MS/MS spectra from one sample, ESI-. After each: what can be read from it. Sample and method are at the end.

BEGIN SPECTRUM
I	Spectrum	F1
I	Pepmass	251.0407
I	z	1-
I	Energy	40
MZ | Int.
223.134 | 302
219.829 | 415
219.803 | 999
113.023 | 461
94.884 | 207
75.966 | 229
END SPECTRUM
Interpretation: Likely inorganic or metal-containing ion. The spectrum may be mixed. Eluted at 25 s.

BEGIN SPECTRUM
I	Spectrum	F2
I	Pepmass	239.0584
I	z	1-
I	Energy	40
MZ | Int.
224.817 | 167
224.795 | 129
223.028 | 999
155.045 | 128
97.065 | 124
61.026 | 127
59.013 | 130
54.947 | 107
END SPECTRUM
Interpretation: Candidate ion formulas, none certain: C11H12ClN2O2- (49% of fragment height). The spectrum may be mixed. Eluted at 23 s.

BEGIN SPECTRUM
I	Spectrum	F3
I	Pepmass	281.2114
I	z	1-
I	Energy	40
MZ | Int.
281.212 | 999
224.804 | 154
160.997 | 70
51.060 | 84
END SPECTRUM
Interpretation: Ion formula probably C17H29O3-. This scan alone may not settle the call. The spectrum may be mixed. Eluted at 29 s.

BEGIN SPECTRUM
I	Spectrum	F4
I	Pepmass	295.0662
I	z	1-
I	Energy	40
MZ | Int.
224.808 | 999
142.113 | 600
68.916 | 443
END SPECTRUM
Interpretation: Ion formula probably C10H15O10-. This ion alone may not settle the call. The spectrum may be mixed. Eluted at 29 s.

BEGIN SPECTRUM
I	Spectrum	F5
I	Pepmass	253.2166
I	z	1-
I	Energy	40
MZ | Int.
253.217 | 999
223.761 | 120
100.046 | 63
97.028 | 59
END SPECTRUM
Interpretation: Ion formula probably C16H29O2-. This scan alone may not settle the call. Eluted at 29 s.

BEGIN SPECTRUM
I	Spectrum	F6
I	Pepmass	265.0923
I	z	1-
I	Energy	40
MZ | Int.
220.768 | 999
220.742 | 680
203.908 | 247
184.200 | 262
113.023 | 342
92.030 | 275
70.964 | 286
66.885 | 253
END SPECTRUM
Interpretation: Ion formula probably C10H17O8-. This scan alone may not settle the call. Much of the strong signal is not assigned to this ion. The spectrum may be mixed. Eluted at 31 s.

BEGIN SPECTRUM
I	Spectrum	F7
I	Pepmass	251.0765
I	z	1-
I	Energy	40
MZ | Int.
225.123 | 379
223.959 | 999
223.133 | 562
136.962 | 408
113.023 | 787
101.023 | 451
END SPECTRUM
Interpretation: Ion formula probably C9H15O8-. This scan alone may not settle the call. Eluted at 25 s.

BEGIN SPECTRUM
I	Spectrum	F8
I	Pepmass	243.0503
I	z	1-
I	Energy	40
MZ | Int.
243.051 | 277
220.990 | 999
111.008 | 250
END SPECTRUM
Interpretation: Ion formula probably C10H11O7-. This ion alone may not settle the call. The spectrum may be mixed. Eluted at 30 s.

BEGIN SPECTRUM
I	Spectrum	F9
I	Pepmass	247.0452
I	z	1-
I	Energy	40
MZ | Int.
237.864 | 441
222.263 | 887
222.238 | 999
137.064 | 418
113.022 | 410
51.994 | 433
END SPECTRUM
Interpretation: Ion formula probably C9H11O8-. This ion alone may not settle the call. The spectrum may be mixed. Eluted at 20 s.

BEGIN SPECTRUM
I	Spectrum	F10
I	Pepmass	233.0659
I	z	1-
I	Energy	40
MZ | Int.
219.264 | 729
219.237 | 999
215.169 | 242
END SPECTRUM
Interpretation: Ion formula probably C9H13O7-. This scan alone may not settle the call. The spectrum may be mixed. Eluted at 31 s.

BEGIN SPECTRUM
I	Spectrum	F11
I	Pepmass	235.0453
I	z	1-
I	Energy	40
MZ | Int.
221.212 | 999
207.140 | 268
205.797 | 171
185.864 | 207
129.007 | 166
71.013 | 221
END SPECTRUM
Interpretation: Ion formula probably C8H11O8-. This ion alone may not settle the call. The spectrum may be mixed. Eluted at 25 s.

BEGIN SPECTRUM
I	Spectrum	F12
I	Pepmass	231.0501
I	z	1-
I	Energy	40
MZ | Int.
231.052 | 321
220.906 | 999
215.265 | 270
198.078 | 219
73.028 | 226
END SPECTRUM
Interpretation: Ion formula probably C9H11O7-. This scan alone may not settle the call. Much of the strong signal is not assigned to this ion. The spectrum may be mixed. Eluted at 30 s.

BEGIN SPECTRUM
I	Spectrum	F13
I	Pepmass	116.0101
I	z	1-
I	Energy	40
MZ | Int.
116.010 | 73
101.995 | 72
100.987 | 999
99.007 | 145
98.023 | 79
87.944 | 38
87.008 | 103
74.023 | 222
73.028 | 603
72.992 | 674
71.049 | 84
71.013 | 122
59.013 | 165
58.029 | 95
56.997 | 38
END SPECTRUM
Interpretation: Ion formula probably C2H2N3O3-. Much of the strong signal is not assigned to this ion. Eluted at 29 s.

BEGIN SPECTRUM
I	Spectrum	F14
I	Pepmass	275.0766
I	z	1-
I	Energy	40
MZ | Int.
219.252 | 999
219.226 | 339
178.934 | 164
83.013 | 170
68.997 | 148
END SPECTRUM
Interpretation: Ion formula C11H15O8-; adduct and structure open. This scan alone may not settle the call. Much of the strong signal is not assigned to this ion. Eluted at 20 s.

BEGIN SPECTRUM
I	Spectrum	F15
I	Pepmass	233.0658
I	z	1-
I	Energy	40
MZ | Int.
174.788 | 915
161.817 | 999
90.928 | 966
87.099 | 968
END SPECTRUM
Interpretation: Ion formula probably C9H13O7-. This scan alone may not settle the call. The spectrum may be mixed. Eluted at 20 s.

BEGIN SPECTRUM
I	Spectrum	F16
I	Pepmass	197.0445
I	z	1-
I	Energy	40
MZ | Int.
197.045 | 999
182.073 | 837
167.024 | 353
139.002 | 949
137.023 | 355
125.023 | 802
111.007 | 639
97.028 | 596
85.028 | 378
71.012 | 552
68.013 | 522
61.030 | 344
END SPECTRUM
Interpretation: Ion formula probably C9H9O5-. The spectrum may be mixed. Eluted at 29 s.
Peak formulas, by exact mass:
- 197.045 = precursor
- 137.023 = C7H5O3- loss of C2H4O2
- 125.023 = C6H5O3- loss of C3H4O2
- 111.007 = C5H3O3- loss of C4H6O2
- 97.028 = C5H5O2-
- 71.012 = C3H3O2-
- 61.030 = C2H5O2-

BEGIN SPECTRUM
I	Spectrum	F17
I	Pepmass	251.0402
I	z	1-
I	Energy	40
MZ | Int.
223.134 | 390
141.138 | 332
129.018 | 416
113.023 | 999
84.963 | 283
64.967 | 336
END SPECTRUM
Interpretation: Likely inorganic or metal-containing ion. This scan alone may not settle the call. The spectrum may be mixed. Eluted at 20 s.

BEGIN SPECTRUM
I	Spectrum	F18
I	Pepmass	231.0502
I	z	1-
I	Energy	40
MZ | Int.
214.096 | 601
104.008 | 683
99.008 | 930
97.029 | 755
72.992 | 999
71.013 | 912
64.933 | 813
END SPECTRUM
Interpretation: Ion formula probably C9H11O7-. This scan alone may not settle the call. The spectrum may be mixed. Eluted at 20 s.
Peak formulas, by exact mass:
- 99.008 = C4H3O3-
- 97.029 = C5H5O2-
- 72.992 = C2HO3-
- 71.013 = C3H3O2-

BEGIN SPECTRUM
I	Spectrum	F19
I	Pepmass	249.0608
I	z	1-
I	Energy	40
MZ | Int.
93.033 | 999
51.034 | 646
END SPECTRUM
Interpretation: Ion formula probably C9H13O8-. This scan alone may not settle the call. The spectrum may be mixed. Eluted at 29 s.
Peak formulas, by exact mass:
- 93.033 = C6H5O-

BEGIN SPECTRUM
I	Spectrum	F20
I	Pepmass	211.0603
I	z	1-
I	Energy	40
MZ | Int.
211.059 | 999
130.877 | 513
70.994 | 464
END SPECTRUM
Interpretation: Ion formula probably C10H11O5-. This ion alone may not settle the call. The spectrum may be mixed. Eluted at 31 s.

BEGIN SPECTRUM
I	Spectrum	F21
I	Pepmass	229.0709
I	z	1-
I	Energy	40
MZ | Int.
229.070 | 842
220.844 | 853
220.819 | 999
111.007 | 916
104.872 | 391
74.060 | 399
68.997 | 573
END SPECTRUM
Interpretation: Ion formula probably C10H13O6-. This scan alone may not settle the call. Much of the strong signal is not assigned to this ion. The spectrum may be mixed. Eluted at 29 s.

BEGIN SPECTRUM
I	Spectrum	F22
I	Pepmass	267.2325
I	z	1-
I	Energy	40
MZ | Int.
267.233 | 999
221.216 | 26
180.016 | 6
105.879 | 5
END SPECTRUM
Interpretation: Ion formula probably C17H31O2-. This scan alone may not settle the call. Eluted at 25 s.

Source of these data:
Species: Edwardsiella tarda
Acquired on: Agilent 6470A
Preparation in this study: Cells grown in M9 with or without Arg for 5 h, quenched in cold methanol, extracted with methanol, dried, redissolved in 80% methanol; Vanquish UHPLC with C18 column, Orbitrap MS, Compound Discoverer.
Run details: material: Bacterial cells; treatment: control (no arginine); strain: ATCC 15947; time: 5 h; medium: M9 minimal medium
Dataset: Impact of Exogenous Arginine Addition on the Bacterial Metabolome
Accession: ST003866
